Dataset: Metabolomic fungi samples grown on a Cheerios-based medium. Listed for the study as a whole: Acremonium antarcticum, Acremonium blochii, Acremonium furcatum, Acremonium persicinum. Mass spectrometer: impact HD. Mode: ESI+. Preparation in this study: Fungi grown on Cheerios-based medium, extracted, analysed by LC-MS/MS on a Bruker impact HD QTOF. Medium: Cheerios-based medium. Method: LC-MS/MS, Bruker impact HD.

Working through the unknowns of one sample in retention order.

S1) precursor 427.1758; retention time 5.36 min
ms2 = [(287.0550,87,"C15H11O6+ loss of C9H16O"),(301.0699,222,"C16H13O6+ loss of C8H14O"),(313.1062,263,"C18H17O5+ loss of C6H10O2"),(314.1087,54),(326.0782,97),(327.0858,681,"C18H15O6+ loss of C6H12O"),(328.0890,104),(341.1016,653,"C19H17O6+ loss of C5H10O"),(342.1090,559),(343.1175,1000,"C19H19O6+ loss of C5H8O"),(344.1203,219),(367.1538,293,"C22H23O5+ loss of C2H4O2"),(368.1573,75),(427.1789,102,"C24H27O7+ (precursor)")]
Likely formula C24H26O7 ([M+H]+, ion C24H27O7+).

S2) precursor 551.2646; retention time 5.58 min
ms2 = [(245.0434,817,"C13H9O5+"),(246.0483,115),(273.0384,1000,"C14H9O6+"),(274.0427,141),(275.0545,363,"C14H11O6+"),(285.0748,80,"C16H13O5+"),(287.0543,55,"C15H11O6+"),(355.1186,50,"C20H19O6+ loss of C12H20O2"),(357.1325,86,"C20H21O6+ loss of C12H18O2"),(533.2530,105,"C32H37O7+ loss of H2O"),(551.2654,143,"C32H39O8+ (precursor)")]
Best ion formula, uncertain: C32H39O8+.

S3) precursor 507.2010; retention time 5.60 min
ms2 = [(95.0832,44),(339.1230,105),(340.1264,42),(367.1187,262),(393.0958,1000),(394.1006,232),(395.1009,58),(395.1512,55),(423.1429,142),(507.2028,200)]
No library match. Formula candidates: C29H31O8+ (score 0.62, explains 89%). If C29H31O8+: peaks explained: 423.1429 C24H23O7+, 395.1512 C23H23O6+, 393.0958 C22H17O7+, 367.1187 C21H19O6+, 339.1230 C20H19O5+.
